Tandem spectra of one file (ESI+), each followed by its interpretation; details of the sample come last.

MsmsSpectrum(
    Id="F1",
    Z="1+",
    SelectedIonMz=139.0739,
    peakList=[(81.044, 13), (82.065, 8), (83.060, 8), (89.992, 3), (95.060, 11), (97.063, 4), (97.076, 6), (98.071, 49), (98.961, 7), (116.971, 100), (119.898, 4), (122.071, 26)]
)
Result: Low-mass fragments fit 122.071 C6H8N3+, 98.071 C4H8N3+, 97.076 C5H9N2+, 95.060 C5H7N2+, 83.060 C4H7N2+, 82.065 C5H8N+, 81.044 C4H5N2+. No formula scored well. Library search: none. Elutes at 16.5 min.

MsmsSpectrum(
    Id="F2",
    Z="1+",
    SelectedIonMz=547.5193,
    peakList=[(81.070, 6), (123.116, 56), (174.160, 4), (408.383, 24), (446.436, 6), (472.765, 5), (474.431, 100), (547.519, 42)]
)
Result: Likely formula C35H66N2O2 ([M+H]+, ion C35H67N2O2+). Elutes at 16.5 min.

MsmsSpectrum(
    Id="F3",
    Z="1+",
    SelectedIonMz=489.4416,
    peakList=[(81.070, 7, "C6H9+"), (123.116, 44, "C9H15+"), (269.022, 5), (350.305, 28, "C22H40NO2+"), (416.352, 100, "C27H46NO2+ (loss of C4H11N)"), (489.441, 17, "C31H57N2O2+ precursor")]
)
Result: Tentative composition C31H57N2O2+. (p = 0.76). Elutes at 15.7 min.

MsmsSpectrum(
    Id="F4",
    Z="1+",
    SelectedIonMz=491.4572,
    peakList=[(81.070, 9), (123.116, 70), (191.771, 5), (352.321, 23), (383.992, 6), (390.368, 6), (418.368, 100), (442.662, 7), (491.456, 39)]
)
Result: Likely formula C31H58N2O2 ([M+H]+, ion C31H59N2O2+). Elutes at 15.8 min.

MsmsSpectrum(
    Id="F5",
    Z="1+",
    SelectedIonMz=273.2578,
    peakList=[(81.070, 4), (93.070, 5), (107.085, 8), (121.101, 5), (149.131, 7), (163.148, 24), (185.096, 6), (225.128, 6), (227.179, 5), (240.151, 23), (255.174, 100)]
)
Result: Low-mass fragments fit 163.148 C12H19+, 107.085 C8H11+, 93.070 C7H9+. No formula scored well. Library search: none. Elutes at 16.6 min.

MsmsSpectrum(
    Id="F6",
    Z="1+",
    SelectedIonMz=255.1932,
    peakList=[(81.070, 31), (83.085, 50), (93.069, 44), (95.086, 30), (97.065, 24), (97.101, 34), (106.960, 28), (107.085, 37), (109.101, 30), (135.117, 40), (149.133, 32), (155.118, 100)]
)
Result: Low-mass fragments fit 107.085 C8H11+, 93.069 C7H9+, 81.070 C6H9+. No formula scored well. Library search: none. Elutes at 15.4 min.

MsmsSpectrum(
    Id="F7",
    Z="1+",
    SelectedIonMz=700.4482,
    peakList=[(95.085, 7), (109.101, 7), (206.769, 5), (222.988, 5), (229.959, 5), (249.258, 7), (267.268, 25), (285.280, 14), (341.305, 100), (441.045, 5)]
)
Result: Composition C33H66NO14+; not identified further. Elutes at 17.0 min.

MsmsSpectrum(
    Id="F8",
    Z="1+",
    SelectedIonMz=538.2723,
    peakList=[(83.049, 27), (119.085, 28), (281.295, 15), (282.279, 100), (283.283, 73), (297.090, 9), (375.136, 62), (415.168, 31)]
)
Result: Low-mass fragments fit 119.085 C9H11+, 83.049 C5H7O+. No formula scored well. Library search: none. Elutes at 16.4 min.

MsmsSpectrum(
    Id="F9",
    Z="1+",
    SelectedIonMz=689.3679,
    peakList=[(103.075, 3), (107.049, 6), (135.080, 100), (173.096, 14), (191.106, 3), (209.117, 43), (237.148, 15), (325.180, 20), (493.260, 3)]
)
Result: Low-mass fragments fit 135.080 C9H11O+, 107.049 C7H7O+. No formula scored well. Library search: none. Elutes at 15.2 min.

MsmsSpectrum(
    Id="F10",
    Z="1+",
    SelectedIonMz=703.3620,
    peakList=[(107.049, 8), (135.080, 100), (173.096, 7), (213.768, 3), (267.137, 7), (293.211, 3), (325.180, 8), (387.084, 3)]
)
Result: Low-mass fragments fit 135.080 C9H11O+, 107.049 C7H7O+. No formula scored well. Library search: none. Elutes at 16.3 min.

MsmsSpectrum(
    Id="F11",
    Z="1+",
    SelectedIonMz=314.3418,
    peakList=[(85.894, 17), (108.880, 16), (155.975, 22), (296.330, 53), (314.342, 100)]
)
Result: Composition C20H44NO+; not identified further. Elutes at 15.4 min.

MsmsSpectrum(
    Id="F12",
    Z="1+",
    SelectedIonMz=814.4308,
    peakList=[(107.049, 8, "C7H7O+"), (135.080, 100, "C9H11O+ from *C(C)(C)c1ccc(O)cc1"), (173.096, 2), (267.138, 5, "C18H19O2+"), (325.180, 8, "C21H25O3+"), (419.221, 11, "C27H31O4+")]
)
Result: [M+NH4]+ of C51H56O8, probably CC(C)(c1ccc(O)cc1)c1ccc(OCC(O)COc2ccc(C(C)(C)c3ccc(OCC(O)COc4ccc(C(C)(C)c5ccc(O)cc5)cc4)cc3)cc2)cc1. Likely class: Benzene and substituted derivatives. (p = 0.72). Elutes at 16.3 min.
Chance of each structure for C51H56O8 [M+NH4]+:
  CC(C)(c1ccc(O)cc1)c1ccc(OCC(O)COc2ccc(C(C)(C)c3ccc(OCC(O)COc4ccc(C(C)(C)c5ccc(O)cc5)cc4)cc3)cc2)cc1: 72%
  not listed: 28%

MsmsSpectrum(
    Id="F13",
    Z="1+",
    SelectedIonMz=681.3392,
    peakList=[(222.129, 4), (237.926, 4), (247.800, 4), (338.162, 4), (666.313, 20, "C39H47NaO8+•"), (681.340, 100, "C40H50NaO8+ precursor")]
)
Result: Tentative composition C40H50NaO8+. Another ion of the same compound would help confirm this. (p = 0.63). Elutes at 15.8 min.

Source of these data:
Source: Sorghum bicolor
Acquired on: Orbitrap Fusion
Preparation in this study: Roots ground under dry ice, methanol-chloroform-water extraction, polar phase concentrated 5x; Acquity HSS T3 UPLC, water/acetonitrile with formic acid, Orbitrap Fusion, positive ESI, data-dependent HCD MS2.
Method: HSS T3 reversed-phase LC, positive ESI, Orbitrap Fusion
Strain: accession PI56
Material: root
Dataset: Sorghum Root Metabolomics
Keywords: Sorghum, root, plant
